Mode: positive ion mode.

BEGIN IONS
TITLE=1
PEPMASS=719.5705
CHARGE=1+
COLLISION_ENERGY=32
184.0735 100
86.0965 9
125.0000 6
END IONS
C39H80N2O7P+; most likely C39H79N2O7P as [M+H]+. No structure assigned. (p = 0.87). RT 1059 s.
Assigned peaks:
86.0965 C5H12N+
125.0000 C2H6O4P+
184.0735 C5H15NO4P+

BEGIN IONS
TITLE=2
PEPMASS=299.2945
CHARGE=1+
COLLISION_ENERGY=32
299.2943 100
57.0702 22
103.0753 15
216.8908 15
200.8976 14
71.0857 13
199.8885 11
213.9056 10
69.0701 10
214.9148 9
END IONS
C19H39O2+; most likely C19H38O2 as [M+H]+. No structure assigned. The spectrum may be mixed. RT 1059 s.

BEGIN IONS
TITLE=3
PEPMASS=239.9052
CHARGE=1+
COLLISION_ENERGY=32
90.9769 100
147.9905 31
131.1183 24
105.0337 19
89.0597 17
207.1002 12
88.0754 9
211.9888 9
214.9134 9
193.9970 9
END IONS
No confident match or formula. The spectrum may be mixed. RT 1059 s.

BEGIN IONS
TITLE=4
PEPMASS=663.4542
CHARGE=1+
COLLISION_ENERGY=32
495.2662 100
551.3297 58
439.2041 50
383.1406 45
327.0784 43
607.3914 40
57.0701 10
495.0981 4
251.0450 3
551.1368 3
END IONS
Likely Tris(2,4-di-tert-butylphenyl)phosphate, CC(C)(C)c1ccc(OP(=O)(Oc2ccc(C(C)(C)C)cc2C(C)(C)C)Oc2ccc(C(C)(C)C)cc2C(C)(C)C)c(C(C)(C)C)c1 or a close isomer (C42H63O4P, [M+H]+). Likely class: Organic phosphoric acids and derivatives. (p = 0.80). RT 1060 s.
Structure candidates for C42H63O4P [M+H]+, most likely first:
Tris(2,4-di-tert-butylphenyl)phosphate, CC(C)(C)c1ccc(OP(=O)(Oc2ccc(C(C)(C)C)cc2C(C)(C)C)Oc2ccc(C(C)(C)C)cc2C(C)(C)C)c(C(C)(C)C)c1: 31%
tris(3,5-ditert-butylphenyl) phosphate, CC(C)(C)c1cc(OP(=O)(Oc2cc(C(C)(C)C)cc(C(C)(C)C)c2)Oc2cc(C(C)(C)C)cc(C(C)(C)C)c2)cc(C(C)(C)C)c1: 5%
tris[2-(2,4,4-trimethylpentan-2-yl)phenyl] phosphate, CC(C)(C)CC(C)(C)c1ccccc1OP(=O)(Oc1ccccc1C(C)(C)CC(C)(C)C)Oc1ccccc1C(C)(C)CC(C)(C)C: 5%
not listed: 59%
Assigned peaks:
57.0701 C4H9+
327.0784 C18H16O4P+
383.1406 C22H24O4P+
439.2041 C26H32O4P+
495.2662 C30H40O4P+ (loss of C12H24)
551.3297 C34H48O4P+ (loss of C8H16)
607.3914 C38H56O4P+ (loss of C4H8)

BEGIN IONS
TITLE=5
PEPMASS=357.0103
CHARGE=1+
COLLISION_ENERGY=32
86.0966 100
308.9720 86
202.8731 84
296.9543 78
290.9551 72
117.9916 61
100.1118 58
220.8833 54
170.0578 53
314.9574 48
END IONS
Likely inorganic or metal-containing ion. This scan alone may not settle the call. (p = 0.78). RT 1060 s.

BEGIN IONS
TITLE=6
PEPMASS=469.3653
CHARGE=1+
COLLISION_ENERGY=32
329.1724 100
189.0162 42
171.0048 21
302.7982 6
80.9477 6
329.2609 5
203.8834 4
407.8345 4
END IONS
The ion is C29H50NaO3+. Another ion of the same compound would help confirm this. The spectrum may be mixed. RT 1061 s.

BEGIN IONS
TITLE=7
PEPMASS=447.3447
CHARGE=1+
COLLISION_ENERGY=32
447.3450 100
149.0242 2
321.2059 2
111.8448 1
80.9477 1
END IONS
Ion formula probably C26H48NaO4+. RT 1061 s.

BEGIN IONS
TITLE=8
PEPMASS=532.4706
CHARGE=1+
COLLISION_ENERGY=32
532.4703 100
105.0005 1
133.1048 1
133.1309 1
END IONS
The ion is C32H63NNaO3+. Another ion of the same compound would help confirm this. RT 1062 s.

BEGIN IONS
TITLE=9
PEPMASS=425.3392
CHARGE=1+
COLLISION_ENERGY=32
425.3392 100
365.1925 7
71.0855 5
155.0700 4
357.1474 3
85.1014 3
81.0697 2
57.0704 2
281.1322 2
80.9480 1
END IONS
Low-mass fragments fit 155.0700 C8H11O3+, 85.1014 C6H13+, 81.0697 C6H9+, 71.0855 C5H11+, 57.0704 C4H9+. RT 1062 s.

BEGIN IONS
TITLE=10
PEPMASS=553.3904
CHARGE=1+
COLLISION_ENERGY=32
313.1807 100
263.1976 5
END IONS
Ion formula probably C30H58NaO5S+. This scan alone may not settle the call. (p = 0.69). RT 1062 s.
Structure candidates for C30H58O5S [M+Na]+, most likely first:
Didodecyl 3,3'-sulphinylbispropionate, CCCCCCCCCCCCOC(=O)CC[S+]([O-])CCC(=O)OCCCCCCCCCCCC: 24%
not listed: 76%
Assigned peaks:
263.1976 C15H28NaO2+
313.1807 C15H30NaO3S+

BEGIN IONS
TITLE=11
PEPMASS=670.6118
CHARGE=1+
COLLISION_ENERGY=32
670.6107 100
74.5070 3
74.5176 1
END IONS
The ion is C42H81NNaO3+. Another ion of the same compound would help confirm this. RT 1062 s.

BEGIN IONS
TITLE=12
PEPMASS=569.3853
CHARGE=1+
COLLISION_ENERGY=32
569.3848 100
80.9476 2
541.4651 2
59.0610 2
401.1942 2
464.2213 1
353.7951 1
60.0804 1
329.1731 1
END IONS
Ion formula probably C30H58NaO6S+. Another ion of the same compound would help confirm this. RT 1062 s.

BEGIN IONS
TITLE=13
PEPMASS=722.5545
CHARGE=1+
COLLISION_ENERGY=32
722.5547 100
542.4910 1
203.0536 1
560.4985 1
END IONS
C40H77NNaO8+; most likely C40H77NO8 as [M+Na]+. No structure assigned. Likely class: Sphingolipids. (p = 0.93). RT 1063 s.
Assigned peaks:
203.0536 C6H12NaO6+
542.4910 C34H65NNaO2+ (loss of C6H12O6)
722.5547 C40H77NNaO8+ precursor

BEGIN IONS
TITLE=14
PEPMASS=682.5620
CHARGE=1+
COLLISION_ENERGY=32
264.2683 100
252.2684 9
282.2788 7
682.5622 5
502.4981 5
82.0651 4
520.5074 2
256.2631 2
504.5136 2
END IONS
Likely the lipid HexCer 34:1;O2 (C40H77NO8, [M+H-H2O]+). (p = 0.81). RT 1063 s.
Assigned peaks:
252.2684 C17H34N+
264.2683 C18H34N+
282.2788 C18H36NO+
502.4981 C34H64NO+ (loss of C6H12O6)
682.5622 C40H76NO7+ precursor

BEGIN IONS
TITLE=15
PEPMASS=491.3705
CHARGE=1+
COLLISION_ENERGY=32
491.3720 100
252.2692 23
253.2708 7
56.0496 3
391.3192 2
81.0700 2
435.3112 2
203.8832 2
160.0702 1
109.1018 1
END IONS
Low-mass fragments fit 109.1018 C8H13+, 81.0700 C6H9+, 56.0496 C3H6N+. RT 1065 s.

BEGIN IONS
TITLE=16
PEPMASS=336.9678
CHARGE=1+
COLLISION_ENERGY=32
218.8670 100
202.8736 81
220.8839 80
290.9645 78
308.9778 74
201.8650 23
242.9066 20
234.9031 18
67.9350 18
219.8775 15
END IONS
Likely inorganic or metal-containing ion. (p = 0.80) The spectrum may be mixed. RT 1066 s.

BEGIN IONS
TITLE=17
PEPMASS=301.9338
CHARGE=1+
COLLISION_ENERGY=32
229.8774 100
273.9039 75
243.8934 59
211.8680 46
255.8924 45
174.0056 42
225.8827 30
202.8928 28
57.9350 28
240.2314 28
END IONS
Likely inorganic or metal-containing ion. (p = 0.80) The spectrum may be mixed. RT 1066 s.

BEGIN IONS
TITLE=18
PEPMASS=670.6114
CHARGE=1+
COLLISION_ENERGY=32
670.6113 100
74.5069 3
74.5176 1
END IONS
The ion is C42H81NNaO3+. Another ion of the same compound would help confirm this. RT 1066 s.

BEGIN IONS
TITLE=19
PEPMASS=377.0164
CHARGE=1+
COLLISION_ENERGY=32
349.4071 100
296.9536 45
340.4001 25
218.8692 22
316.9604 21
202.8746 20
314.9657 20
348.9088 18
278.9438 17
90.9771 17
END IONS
Likely inorganic or metal-containing ion. (p = 0.65) The spectrum may be mixed. RT 1067 s.

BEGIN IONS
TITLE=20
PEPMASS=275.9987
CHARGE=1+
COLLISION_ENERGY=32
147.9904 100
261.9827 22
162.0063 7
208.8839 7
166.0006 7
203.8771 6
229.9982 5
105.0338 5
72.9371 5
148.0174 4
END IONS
Likely inorganic or metal-containing ion. (p = 0.80). RT 1067 s.

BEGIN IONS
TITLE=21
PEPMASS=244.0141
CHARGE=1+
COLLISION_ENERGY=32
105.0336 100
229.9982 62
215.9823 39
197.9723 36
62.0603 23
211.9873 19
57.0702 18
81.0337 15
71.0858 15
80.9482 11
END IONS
Losses from the precursor: C2H4 to 215.9823, C2H6O to 197.9723. Low-mass fragments fit 81.0337 C5H5O+, 62.0603 C2H8NO+. The spectrum may be mixed. RT 1068 s.

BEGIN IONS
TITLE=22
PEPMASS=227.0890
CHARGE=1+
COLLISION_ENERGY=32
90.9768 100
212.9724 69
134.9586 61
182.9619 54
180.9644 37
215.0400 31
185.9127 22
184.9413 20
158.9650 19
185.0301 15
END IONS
Likely inorganic or metal-containing ion. (p = 0.80) The spectrum may be mixed. RT 1068 s.

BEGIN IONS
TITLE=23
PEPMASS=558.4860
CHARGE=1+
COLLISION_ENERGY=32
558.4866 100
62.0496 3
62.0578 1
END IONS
The ion is C34H65NNaO3+. Another ion of the same compound would help confirm this. RT 1070 s.

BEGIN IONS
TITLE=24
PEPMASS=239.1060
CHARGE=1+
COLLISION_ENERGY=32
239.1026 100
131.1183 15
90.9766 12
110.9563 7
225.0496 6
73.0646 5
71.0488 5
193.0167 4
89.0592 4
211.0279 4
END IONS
Ion formula probably C8H19N2O4S+. This spectrum alone may not be enough to confirm it. The spectrum may be mixed. RT 1070 s.

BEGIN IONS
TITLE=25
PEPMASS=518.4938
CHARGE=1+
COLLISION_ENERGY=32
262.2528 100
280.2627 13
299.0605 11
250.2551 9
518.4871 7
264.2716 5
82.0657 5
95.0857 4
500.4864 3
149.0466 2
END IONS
Tentatively the lipid Cer 34:2;O2 (C34H65NO3, [M+H-H2O]+). (p = 0.61). RT 1070 s.
Assigned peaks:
82.0657 C5H8N+
262.2528 C18H32N+
280.2627 C18H34NO+

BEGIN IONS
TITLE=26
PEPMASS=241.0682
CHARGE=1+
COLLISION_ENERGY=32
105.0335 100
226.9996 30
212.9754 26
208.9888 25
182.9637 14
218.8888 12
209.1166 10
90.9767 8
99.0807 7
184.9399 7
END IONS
Low-mass fragments fit 99.0807 C6H11O+. The spectrum may be mixed. RT 1070 s.

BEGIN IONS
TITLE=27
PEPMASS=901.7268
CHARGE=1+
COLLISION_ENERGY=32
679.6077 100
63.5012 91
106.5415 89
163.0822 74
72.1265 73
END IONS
The ion is C57H98NaO6+. This scan alone may not settle the call. Much of the strong signal is not assigned to this ion. RT 1071 s.

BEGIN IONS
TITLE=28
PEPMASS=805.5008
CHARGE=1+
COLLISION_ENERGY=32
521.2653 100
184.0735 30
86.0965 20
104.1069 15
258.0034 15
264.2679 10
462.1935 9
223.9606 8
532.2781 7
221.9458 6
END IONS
Low-mass fragments fit 104.1069 C5H14NO+, 86.0965 C5H12N+. Often a marker: 104.1069 (choline); isomers are possible. RT 1072 s.

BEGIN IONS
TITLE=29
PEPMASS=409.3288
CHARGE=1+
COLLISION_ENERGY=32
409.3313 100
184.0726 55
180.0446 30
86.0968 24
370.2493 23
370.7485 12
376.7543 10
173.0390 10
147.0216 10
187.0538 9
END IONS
Low-mass fragments fit 86.0968 C5H12N+. The spectrum may be mixed. RT 1072 s.

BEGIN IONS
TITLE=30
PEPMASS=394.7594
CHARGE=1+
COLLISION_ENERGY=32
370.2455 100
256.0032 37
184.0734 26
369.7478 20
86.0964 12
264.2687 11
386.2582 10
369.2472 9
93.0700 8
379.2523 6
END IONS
Low-mass fragments fit 93.0700 C7H9+, 86.0964 C5H12N+. The spectrum may be mixed. RT 1072 s.

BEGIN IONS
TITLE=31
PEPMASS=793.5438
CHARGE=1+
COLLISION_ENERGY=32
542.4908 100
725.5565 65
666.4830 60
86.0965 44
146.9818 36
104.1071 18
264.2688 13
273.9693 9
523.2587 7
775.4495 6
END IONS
Low-mass fragments fit 104.1071 C5H14NO+, 86.0965 C5H12N+. Often a marker: 104.1071 (choline); isomers are possible. RT 1073 s.

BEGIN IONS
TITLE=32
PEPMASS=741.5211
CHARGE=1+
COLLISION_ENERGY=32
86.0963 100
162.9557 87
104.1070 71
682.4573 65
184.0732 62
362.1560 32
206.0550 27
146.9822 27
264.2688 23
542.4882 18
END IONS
Low-mass fragments fit 104.1070 C5H14NO+, 86.0963 C5H12N+. Often a marker: 104.1070 (choline); isomers are possible. RT 1073 s.

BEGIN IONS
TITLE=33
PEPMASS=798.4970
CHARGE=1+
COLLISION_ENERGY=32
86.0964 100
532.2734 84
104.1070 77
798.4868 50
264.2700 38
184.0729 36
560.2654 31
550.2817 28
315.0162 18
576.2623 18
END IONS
Low-mass fragments fit 104.1070 C5H14NO+, 86.0964 C5H12N+. Often a marker: 104.1070 (choline); isomers are possible. RT 1073 s.

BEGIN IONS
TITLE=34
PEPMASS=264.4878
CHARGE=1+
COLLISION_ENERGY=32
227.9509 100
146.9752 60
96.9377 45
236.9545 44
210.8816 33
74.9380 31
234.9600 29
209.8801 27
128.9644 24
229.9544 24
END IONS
Unassigned. The spectrum may be mixed. RT 1074 s.

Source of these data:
Organism or sample type: Homo sapiens
MS platform: Thermo Q Exactive HF-X Orbitrap
Preparation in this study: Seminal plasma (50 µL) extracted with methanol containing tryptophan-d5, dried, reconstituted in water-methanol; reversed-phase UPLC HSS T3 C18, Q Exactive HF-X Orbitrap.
Clinical group: low semen quality
Birth outcome: Not-live birth
Material: seminal plasma
Sample: seminal quality: LSQ; chromatography: Reversed phase; Acquity UPLC HSS T3 C18 (100 x 2.1mm, 1.8um)
Project: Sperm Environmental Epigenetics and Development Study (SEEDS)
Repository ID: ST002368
